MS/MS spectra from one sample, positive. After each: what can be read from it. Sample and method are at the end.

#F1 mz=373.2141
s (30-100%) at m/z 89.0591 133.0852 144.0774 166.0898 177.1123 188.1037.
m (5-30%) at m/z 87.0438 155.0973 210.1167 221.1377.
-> Probably not a sample metabolite as such: magnesium adduct ion, MgC11H33N4O8+. RT 3.2 min.

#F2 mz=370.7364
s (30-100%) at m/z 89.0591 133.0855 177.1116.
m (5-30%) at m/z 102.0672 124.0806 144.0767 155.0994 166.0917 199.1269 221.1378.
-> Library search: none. Formula: undetermined. By mass alone: 133.0855 C6H13O3+, 89.0591 C4H9O2+. Possible markers: 133.0855 (polyethylene glycol unit), 89.0591 (polyethylene glycol unit). RT 3.2 min.

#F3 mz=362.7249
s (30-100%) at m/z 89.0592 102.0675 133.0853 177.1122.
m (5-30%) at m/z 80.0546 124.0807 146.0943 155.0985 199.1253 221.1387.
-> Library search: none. Formula: undetermined. By mass alone: 89.0592 C4H9O2+. Possible markers: 89.0592 (polyethylene glycol unit). RT 3.2 min.

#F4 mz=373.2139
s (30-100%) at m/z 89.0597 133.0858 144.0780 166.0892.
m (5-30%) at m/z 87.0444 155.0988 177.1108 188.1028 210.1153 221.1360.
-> Probably not a sample metabolite as such: magnesium adduct ion, MgC11H33N4O8+. RT 3.2 min.

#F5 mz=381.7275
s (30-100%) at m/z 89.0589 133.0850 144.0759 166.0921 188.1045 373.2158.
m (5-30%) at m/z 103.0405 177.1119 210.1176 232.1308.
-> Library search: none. Formula: undetermined. By mass alone: 144.0759 C5H10N3O2+, 89.0589 C4H9O2+. Possible markers: 89.0589 (polyethylene glycol unit). RT 3.2 min.

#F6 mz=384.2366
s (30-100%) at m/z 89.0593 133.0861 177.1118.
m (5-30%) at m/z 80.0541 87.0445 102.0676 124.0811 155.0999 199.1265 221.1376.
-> Best ion formula, uncertain: C20H34NO6+. This scan alone may not settle the call. RT 3.2 min.
Annotated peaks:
- 87.0445 C4H7O2+
- 89.0593 C4H9O2+
- 133.0861 C6H13O3+
- 177.1118 C8H17O4+
- 221.1376 C10H21O5+

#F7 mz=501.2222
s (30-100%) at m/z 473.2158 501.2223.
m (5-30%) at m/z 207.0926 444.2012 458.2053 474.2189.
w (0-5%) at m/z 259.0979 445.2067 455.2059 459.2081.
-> C25H30N6NaO4+; most likely C25H30N6O4 as [M+Na]+. No structure assigned. RT 3.2 min.

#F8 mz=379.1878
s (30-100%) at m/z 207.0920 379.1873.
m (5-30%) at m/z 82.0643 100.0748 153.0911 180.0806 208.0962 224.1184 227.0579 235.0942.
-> Best ion formula, uncertain: C20H23N6O2+. RT 3.2 min.
Ranked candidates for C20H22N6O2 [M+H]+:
- 0.31 CCCC(=O)N(CC(N)=O)Cc1ccc(-c2ccccc2-c2nn[nH]n2)cc1
- 0.06 CCCC(=O)C(NCc1ccc(-c2ccccc2-c2nn[nH]n2)cc1)C(N)=O
- 0.63 something else
Annotated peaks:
- 82.0643 C5H8N+
- 100.0748 C5H10NO+
- 153.0911 C9H13O2+
- 180.0806 C13H10N+
- 207.0920 C14H11N2+
- 224.1184 C14H14N3+
- 235.0942 C9H11N6O2+
- 379.1873 precursor

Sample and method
Organism or sample type: Homo sapiens
MS platform: maXis
Study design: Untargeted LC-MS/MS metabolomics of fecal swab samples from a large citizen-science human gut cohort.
Material: feces
Extract: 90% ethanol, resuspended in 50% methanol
Clinical group: healthy
Title: AmericanGut3K dataset
